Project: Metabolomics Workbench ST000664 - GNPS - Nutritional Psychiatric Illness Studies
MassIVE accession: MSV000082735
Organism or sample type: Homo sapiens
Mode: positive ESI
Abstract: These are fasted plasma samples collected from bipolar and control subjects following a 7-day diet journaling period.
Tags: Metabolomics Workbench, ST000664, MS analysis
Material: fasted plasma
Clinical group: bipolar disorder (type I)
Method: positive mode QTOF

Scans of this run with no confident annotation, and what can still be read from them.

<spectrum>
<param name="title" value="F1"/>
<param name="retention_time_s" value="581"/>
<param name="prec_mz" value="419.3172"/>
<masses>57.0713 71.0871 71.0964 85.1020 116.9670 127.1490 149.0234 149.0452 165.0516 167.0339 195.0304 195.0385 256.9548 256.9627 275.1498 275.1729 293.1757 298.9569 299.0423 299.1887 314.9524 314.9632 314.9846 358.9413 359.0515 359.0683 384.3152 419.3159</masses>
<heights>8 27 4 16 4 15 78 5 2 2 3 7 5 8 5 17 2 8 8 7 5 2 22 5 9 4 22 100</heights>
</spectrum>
Likely formula C26H42O4 ([M+H]+, ion C26H43O4+).

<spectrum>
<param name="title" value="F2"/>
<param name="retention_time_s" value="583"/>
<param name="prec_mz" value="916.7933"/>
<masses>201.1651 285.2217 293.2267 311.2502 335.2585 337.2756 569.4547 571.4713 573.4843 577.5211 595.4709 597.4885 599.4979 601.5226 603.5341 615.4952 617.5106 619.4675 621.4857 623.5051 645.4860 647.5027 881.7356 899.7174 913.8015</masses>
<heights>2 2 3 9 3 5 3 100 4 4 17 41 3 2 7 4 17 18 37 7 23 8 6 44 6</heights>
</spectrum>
Composition C57H106NO7+; not identified further. A better scan would help confirm this.

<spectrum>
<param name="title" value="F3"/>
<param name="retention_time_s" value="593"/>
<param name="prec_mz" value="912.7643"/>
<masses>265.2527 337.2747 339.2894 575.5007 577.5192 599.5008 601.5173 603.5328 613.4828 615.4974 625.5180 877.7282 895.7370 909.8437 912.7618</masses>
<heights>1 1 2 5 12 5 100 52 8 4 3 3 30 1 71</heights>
<annotation>"" "" "" "C37H67O4+" "C37H69O4+" "C39H67O4+" "C39H69O4+" "C39H71O4+" "C39H65O5+" "" "" "" "C57H99O7+ (loss of NH3)" "" "precursor"</annotation>
</spectrum>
Ion formula probably C57H102NO7+.

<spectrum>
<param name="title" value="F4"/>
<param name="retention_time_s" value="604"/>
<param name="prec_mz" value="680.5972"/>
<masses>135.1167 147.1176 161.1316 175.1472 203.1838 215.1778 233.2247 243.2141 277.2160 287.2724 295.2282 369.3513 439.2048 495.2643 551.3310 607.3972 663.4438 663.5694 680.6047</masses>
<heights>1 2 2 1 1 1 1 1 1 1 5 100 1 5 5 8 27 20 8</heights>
<annotation>"" "" "" "" "" "" "" "" "" "" "C18H31O3+" "C27H45+" "" "" "" "" "" "C45H75O3+ (loss of NH3)" "precursor"</annotation>
</spectrum>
[M+NH4]+ of C45H74O3; a weak lead is CCCc1oc(CCCCCCCCC(=O)OC2CCC3(C)C(=CCC4C3CCC3(C)C(C(C)CCCC(C)C)CCC43)C2)c(C)c1C or something close to it.

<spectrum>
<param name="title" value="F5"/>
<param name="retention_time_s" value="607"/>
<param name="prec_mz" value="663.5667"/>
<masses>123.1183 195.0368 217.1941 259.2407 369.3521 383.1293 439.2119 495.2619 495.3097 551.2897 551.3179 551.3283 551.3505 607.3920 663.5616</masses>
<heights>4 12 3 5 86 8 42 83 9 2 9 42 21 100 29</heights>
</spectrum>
Ion formula probably C45H75O3+. Another ion of the same compound would help confirm this.

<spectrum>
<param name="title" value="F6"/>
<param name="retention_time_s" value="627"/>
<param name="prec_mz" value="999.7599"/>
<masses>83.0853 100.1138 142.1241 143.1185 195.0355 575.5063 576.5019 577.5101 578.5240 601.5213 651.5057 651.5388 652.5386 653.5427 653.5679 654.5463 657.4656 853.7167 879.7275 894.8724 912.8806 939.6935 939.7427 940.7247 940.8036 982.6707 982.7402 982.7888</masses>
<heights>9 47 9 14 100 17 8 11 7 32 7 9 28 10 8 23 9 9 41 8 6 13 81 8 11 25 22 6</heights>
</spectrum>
Losses from the precursor: NH3 to 982.7402, C2H4O2 to 939.7427. Low-mass fragments fit 143.1185 C7H15N2O+, 83.0853 C6H11+. Formula: undetermined. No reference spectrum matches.

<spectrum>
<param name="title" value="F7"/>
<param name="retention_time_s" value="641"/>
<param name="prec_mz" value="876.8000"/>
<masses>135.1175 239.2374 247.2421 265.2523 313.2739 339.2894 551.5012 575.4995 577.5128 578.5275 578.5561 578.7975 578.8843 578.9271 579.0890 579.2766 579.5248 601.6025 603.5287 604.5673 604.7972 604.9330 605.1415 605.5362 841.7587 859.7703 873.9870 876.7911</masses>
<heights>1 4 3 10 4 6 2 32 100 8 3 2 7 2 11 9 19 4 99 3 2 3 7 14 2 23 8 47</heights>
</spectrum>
Composition C55H106NO6+; not identified further. A better scan would help confirm this.

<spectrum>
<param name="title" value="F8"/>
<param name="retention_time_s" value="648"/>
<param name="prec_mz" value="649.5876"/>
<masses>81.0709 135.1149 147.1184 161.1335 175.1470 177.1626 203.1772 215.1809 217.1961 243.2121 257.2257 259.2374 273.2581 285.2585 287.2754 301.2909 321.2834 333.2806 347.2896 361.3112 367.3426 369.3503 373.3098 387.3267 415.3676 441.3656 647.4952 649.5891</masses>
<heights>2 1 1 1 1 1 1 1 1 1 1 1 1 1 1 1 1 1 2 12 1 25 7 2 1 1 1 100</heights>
<annotation>"C6H9+" "" "" "C12H17+" "" "" "" "" "" "C18H27+" "" "" "C20H33+" "" "" "" "" "" "" "C24H41O2+" "" "C27H45+" "C25H41O2+" "C26H43O2+" "" "" "" "precursor"</annotation>
</spectrum>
Tentatively the lipid CE 18:2 (C45H76O2, [M+H]+).

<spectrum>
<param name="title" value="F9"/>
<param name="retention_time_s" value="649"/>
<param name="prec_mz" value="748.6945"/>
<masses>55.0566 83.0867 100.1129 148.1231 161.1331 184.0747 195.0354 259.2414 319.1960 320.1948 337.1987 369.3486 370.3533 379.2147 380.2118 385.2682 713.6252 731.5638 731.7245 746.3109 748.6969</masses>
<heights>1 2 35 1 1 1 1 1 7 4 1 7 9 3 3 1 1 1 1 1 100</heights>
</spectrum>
Ion formula probably C51H90NO2+.

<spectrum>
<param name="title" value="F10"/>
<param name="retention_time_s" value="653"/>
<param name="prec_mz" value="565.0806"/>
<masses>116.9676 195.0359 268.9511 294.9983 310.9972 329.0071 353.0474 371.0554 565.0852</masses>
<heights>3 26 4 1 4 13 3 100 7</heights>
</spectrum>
Ranked ion formulas (unconfirmed): C27H22N2O8PS+ 0.10. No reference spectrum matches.

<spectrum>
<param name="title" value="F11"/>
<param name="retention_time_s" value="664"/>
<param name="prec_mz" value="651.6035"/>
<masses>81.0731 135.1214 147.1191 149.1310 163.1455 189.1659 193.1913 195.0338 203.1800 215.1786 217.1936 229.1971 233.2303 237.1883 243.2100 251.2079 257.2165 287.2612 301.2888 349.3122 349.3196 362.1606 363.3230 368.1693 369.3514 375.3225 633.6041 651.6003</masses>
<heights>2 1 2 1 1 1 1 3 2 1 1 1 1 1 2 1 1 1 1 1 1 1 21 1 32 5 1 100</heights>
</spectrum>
Ranked ion formulas (unconfirmed): C40H79N2O4+ 0.13. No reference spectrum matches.

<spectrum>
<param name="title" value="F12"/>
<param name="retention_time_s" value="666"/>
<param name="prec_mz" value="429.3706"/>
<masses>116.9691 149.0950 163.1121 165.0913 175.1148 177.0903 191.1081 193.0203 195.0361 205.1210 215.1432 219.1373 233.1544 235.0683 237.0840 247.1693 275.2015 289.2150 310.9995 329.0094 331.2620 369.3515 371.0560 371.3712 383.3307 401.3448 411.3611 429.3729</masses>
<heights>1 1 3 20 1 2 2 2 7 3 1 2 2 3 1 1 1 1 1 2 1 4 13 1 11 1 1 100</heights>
<annotation>"" "" "C11H15O+" "C10H13O2+" "" "C11H13O2+" "C12H15O2+" "" "" "C13H17O2+" "C15H19O+" "C14H19O2+" "C15H21O2+ (loss of C14H28)" "" "" "C16H23O2+ (loss of C13H26)" "C18H27O2+ (loss of C11H22)" "C19H29O2+ (loss of C10H20)" "" "" "C22H35O2+ (loss of C7H14)" "C27H45+ (loss of C2H4O2)" "" "" "C27H43O+ (loss of C2H6O)" "" "C29H47O+ (loss of H2O)" "precursor"</annotation>
</spectrum>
Likely formula C29H48O2 ([M+H]+, ion C29H49O2+). Likely class: Prenol lipids.
Structure candidates for C29H48O2 [M+H]+, most likely first: Cc1c(C)c2c(c(C)c1O)CCC(C)(C=CCC(C)CCCC(C)CCCC(C)C)O2 (0.25); C=C(C)C(CCC(C)CCCC(C)C)CCC1(C)CCc2c(C)c(O)c(C)c(C)c2O1 (0.03); none of these (0.72)

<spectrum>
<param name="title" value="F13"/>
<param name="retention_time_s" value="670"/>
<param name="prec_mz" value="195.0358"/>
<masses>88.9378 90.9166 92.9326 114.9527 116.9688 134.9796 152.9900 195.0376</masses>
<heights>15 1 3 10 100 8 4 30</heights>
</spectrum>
Likely inorganic or metal-containing ion.

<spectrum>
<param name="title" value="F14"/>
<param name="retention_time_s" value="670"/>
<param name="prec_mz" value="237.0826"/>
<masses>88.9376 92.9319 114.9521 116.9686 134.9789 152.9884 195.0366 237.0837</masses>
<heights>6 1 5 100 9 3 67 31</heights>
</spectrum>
Reads as calcium adduct ion (CaC8H21O3S+).

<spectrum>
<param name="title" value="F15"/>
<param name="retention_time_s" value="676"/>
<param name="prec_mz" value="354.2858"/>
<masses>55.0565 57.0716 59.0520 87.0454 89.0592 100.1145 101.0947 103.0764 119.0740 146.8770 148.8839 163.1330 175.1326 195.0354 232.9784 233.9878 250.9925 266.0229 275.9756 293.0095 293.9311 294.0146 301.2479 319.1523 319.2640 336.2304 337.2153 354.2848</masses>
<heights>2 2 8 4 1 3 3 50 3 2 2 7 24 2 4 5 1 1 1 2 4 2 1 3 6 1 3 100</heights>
<annotation>"" "" "" "" "" "" "" "C5H11O2+" "" "" "" "C8H19O3+ (loss of C9H21NO3)" "C9H19O3+ (loss of C8H21NO3)" "" "" "" "" "" "" "" "" "" "" "" "" "" "" "precursor"</annotation>
</spectrum>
Ion formula probably C17H40NO6+. A better scan would help confirm this.
Structure candidates for C17H36O6 [M+NH4]+, most likely first: CCCCOCCOCCOCOCCOCCOCCCC (0.23); none of these (0.77)
